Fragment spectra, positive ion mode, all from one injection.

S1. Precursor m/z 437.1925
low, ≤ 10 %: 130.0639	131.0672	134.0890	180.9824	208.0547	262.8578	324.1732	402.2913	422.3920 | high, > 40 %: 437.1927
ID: Ion formula probably C24H30NaO6+. A better scan would help confirm this. tR 13.5 min.

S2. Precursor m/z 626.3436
low, ≤ 10 %: 537.1277 | mid, 10–40 %: 83.0864 [C6H11+]	115.0848	124.0452	135.0400	170.1169 [C9H16NO2+]	204.1526	254.1049	349.1854 [C17H28NNaO5+•] | high, > 40 %: 253.1064 [C13H17O5+]
ID: Ion formula probably C37H49NNaO6+. This ion alone may not settle the call. Confidence 0.75. tR 13.6 min.

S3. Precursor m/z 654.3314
low, ≤ 10 %: 83.0497	525.1782	583.2494	639.3118	640.3123 | mid, 10–40 %: 581.2413 [C29H43O8P2+ (loss of C4H11N)]	582.2466 | high, > 40 %: 637.3052 [C33H51O8P2+ (loss of NH3)]	638.3088
ID: Likely formula C33H50O8P2 ([M+NH4]+, ion C33H54NO8P2+). A better scan would help confirm this. Confidence 0.70. tR 13.6 min.
Possible structures for C33H50O8P2 [M+NH4]+ (probability): CC(C)(C)c1ccc(OP2(=O)OCC3(CO2)COP(=O)(Oc2ccc(C(C)(C)C)cc2C(C)(C)C)OC3)c(C(C)(C)C)c1 0.29; not listed 0.71

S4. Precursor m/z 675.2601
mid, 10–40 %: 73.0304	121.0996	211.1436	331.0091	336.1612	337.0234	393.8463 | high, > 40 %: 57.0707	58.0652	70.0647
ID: Low-mass fragments fit 70.0647 C4H8N+, 58.0652 C3H8N+. Often a marker: 70.0647 (proline immonium); isomers are possible. tR 13.6 min.

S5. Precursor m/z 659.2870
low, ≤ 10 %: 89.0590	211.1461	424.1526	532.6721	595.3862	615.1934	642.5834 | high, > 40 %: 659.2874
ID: Ion formula probably C33H50NaO8P2+. This ion alone may not settle the call. tR 13.7 min.

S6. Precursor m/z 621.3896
mid, 10–40 %: 58.0660 [C3H8N+]	89.0600	514.2899 | high, > 40 %: 198.1283 [C14H16N+]	250.1593 [C18H20N+]	374.2468 [C26H32NO+]	486.2999 [C32H40NO3+]	504.3110 [C32H42NO4+]	532.3085	533.3105
ID: Ion formula probably C37H53N2O6+. A better scan would help confirm this. Confidence 0.70. tR 13.5 min.

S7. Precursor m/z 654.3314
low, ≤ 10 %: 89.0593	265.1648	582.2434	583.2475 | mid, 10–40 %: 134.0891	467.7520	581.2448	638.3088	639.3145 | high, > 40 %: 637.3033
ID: Ion formula probably C33H54NO8P2+. A better scan would help confirm this. tR 13.7 min.

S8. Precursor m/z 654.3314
low, ≤ 10 %: 525.1807	582.2471	640.3141 | mid, 10–40 %: 581.2430 [C29H43O8P2+ (loss of C4H11N)]	639.3134 | high, > 40 %: 637.3074 [C33H51O8P2+ (loss of NH3)]	638.3102
ID: Likely formula C33H50O8P2 ([M+NH4]+, ion C33H54NO8P2+). A better scan would help confirm this. Confidence 0.74. tR 13.6 min.
Possible structures for C33H50O8P2 [M+NH4]+ (probability): CC(C)(C)c1ccc(OP2(=O)OCC3(CO2)COP(=O)(Oc2ccc(C(C)(C)C)cc2C(C)(C)C)OC3)c(C(C)(C)C)c1 0.38; not listed 0.62

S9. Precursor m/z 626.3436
low, ≤ 10 %: 86.0602	108.0527	123.0411 [C5H8NaO2+]	207.0990	255.1134	283.2637 [C18H35O2+] | mid, 10–40 %: 135.0427 [C6H8NaO2+]	254.1075	626.3491 [C37H49NNaO6+ precursor] | high, > 40 %: 253.1043 [C11H18NaO5+]
ID: Ion formula probably C37H49NNaO6+. This ion alone may not settle the call. Confidence 0.70. tR 13.5 min.

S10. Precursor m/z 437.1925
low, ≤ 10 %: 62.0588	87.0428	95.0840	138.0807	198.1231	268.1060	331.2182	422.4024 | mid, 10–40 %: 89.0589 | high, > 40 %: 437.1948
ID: Ion formula probably C24H30NaO6+. A better scan would help confirm this. tR 13.5 min.

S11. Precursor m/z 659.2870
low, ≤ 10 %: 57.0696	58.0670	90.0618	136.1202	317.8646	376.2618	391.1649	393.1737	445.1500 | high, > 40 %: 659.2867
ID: Ion formula probably C33H50NaO8P2+. This ion alone may not settle the call. tR 13.6 min.

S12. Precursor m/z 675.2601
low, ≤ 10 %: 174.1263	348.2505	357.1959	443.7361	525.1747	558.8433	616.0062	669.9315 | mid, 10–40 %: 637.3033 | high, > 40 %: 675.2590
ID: Ion formula probably C33H50KO8P2+. This ion alone may not settle the call. tR 13.6 min.

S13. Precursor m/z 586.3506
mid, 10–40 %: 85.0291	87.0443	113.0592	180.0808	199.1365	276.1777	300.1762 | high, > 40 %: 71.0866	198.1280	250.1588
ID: Low-mass fragments fit 87.0443 C4H7O2+, 85.0291 C4H5O2+. tR 13.5 min.

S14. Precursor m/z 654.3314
mid, 10–40 %: 89.0600	91.0544 [C7H7+]	129.0675	298.3069	299.1659 [C19H23O3+]	336.1178 | high, > 40 %: 57.0706 [C4H9+]	83.0486 [C5H7O+]	147.1169 [C11H15+]	337.0253
ID: Ion formula probably C33H54NO8P2+. A better scan would help confirm this. Confidence 0.73. tR 13.7 min.
Possible structures for C33H50O8P2 [M+NH4]+ (probability): CC(C)(C)c1ccc(OP2(=O)OCC3(CO2)COP(=O)(Oc2ccc(C(C)(C)C)cc2C(C)(C)C)OC3)c(C(C)(C)C)c1 0.26; not listed 0.74

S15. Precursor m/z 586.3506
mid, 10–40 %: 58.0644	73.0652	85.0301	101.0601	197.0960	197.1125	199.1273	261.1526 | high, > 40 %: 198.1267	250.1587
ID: Low-mass fragments fit 101.0601 C5H9O2+, 73.0652 C4H9O+. tR 13.5 min.

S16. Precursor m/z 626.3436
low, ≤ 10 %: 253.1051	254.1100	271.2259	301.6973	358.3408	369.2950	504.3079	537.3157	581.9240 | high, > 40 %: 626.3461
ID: Ion formula probably C37H49NNaO6+. This ion alone may not settle the call. tR 13.6 min.

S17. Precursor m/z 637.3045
mid, 10–40 %: 83.0489 [C5H7O+]	147.1171 [C11H15+]	469.1165 [C21H27O8P2+]	526.1827	581.2444 [C29H43O8P2+ (loss of C4H8)]	582.2435 | high, > 40 %: 57.0705 [C4H9+]	337.0236 [C11H15O8P2+]	393.0862 [C15H23O8P2+]	525.1793 [C25H35O8P2+]
ID: Likely formula C33H50O8P2 ([M+H]+, ion C33H51O8P2+). Confidence 0.76. tR 13.7 min.
Possible structures for C33H50O8P2 [M+H]+ (probability): CC(C)(C)c1ccc(OP2(=O)OCC3(CO2)COP(=O)(Oc2ccc(C(C)(C)C)cc2C(C)(C)C)OC3)c(C(C)(C)C)c1 0.48; not listed 0.52

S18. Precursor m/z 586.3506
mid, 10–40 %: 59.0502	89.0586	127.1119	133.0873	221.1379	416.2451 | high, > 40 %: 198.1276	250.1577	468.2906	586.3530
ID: Low-mass fragments fit 127.1119 C8H15O+. tR 13.5 min.

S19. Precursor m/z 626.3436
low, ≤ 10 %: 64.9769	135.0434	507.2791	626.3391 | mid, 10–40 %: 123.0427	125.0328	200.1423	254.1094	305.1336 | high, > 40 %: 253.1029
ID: Ion formula probably C37H49NNaO6+. This ion alone may not settle the call. tR 13.6 min.

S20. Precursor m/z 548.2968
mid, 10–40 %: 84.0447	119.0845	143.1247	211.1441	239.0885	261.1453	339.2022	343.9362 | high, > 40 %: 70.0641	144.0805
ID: Low-mass fragments fit 144.0805 C10H10N+, 84.0447 C4H6NO+. Often a marker: 84.0447 (glutamate or glutamine fragment); isomers are possible. tR 13.5 min.

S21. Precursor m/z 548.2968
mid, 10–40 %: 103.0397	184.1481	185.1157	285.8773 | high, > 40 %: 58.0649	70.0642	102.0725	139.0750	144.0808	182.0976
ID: Low-mass fragments fit 144.0808 C10H10N+, 103.0397 C4H7O3+, 58.0649 C3H8N+. tR 13.5 min.

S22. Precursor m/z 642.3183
low, ≤ 10 %: 89.0605	142.0862 [C7H12NO2+]	177.1116	221.0986	261.1825	267.1585 [C15H23O4+]	343.2288	383.3237	465.2663 [C29H37O5+] | high, > 40 %: 642.3206 [C37H49KNO6+ precursor]
ID: Ion formula probably C37H49KNO6+. This ion alone may not settle the call. Confidence 0.52. tR 13.6 min.

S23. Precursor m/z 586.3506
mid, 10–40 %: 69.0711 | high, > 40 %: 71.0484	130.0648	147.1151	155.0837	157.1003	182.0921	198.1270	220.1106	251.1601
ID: Low-mass fragments fit 130.0648 C9H8N+. Often a marker: 130.0648 (indole methylene); isomers are possible. tR 13.5 min.

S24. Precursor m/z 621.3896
mid, 10–40 %: 71.0490 [C4H7O+]	89.0600	169.1963	182.0976 [C13H12N+]	221.1169 [C13H17O3+]	241.1405 [C8H21N2O6+]	251.1608	276.1779 | high, > 40 %: 198.1285 [C14H16N+]	250.1590 [C18H20N+]
ID: Ion formula probably C37H53N2O6+. A better scan would help confirm this. Confidence 0.70. tR 13.5 min.

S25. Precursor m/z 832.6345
low, ≤ 10 %: 73.0656 [C4H9O+]	117.0909 [C6H13O2+]	147.0667 | mid, 10–40 %: 55.0544 [C4H7+]	73.0274	90.0633 | high, > 40 %: 57.0702 [C4H9+]	71.0858 [C5H11+]	85.1010 [C6H13+]	89.0597 [C4H9O2+]
ID: Ion formula probably C42H90NO14+. A better scan would help confirm this. Confidence 0.72. tR 13.7 min.
Possible structures for C42H86O14 [M+NH4]+ (probability): CCCCCCCCCCCCCCCCOCCOCCOCCOCCOCCOCCOCCOCCOCCOCCOCCOCCOCCO 0.26; not listed 0.74

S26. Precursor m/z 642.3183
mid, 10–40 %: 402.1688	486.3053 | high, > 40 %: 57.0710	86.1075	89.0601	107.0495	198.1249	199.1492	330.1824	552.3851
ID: Low-mass fragments fit 107.0495 C7H7O+, 89.0601 C4H9O2+. Often a marker: 89.0601 (polyethylene glycol unit); isomers are possible. tR 13.6 min.

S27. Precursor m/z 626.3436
low, ≤ 10 %: 97.9589	221.1382	237.1101 [C11H18NaO4+]	254.1090	283.1743	480.2856	608.3317	609.3405 | mid, 10–40 %: 253.1066 [C13H17O5+] | high, > 40 %: 626.3478 [C37H49NNaO6+ precursor]
ID: Ion formula probably C37H49NNaO6+. This ion alone may not settle the call. Confidence 0.73. tR 13.5 min.

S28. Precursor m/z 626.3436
mid, 10–40 %: 131.0704 [C6H11O3+]	167.1050 [C8H16NaO2+]	242.1815 | high, > 40 %: 56.0592	57.0693 [C4H9+]	58.0648 [C3H8N+]	129.0683	253.1065 [C13H17O5+]	254.1084	283.2647 [C18H35O2+]
ID: Ion formula probably C37H49NNaO6+. This ion alone may not settle the call. Confidence 0.72. tR 13.5 min.

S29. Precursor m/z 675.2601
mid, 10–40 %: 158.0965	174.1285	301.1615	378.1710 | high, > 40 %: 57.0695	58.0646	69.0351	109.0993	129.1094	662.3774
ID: Low-mass fragments fit 174.1285 C12H16N+, 158.0965 C11H12N+, 58.0646 C3H8N+, 57.0695 C4H9+. tR 13.6 min.

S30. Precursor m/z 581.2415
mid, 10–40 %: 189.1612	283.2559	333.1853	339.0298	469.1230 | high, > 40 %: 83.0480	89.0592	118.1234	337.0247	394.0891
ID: Low-mass fragments fit 118.1234 C6H16NO+, 89.0592 C4H9O2+. Often a marker: 89.0592 (polyethylene glycol unit); isomers are possible. tR 13.7 min.

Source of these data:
Species: Tolypocladium inflatum
Mass spectrometer: 6545 Q-TOF LC/MS
Preparation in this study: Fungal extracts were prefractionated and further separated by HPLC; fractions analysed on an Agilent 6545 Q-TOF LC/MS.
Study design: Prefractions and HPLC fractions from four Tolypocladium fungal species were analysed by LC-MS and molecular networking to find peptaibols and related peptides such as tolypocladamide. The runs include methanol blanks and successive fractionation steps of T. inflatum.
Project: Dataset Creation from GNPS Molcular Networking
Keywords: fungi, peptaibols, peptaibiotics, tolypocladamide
